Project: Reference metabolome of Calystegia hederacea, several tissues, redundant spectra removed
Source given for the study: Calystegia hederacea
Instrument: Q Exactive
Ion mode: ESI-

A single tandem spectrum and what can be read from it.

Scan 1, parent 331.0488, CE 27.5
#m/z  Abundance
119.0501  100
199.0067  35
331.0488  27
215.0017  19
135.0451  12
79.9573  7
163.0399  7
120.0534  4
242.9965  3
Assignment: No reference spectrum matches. Formula: undetermined. Precursor loses C5H8O4 to 199.0067. Low-mass fragments fit 119.0501 C8H7O-.
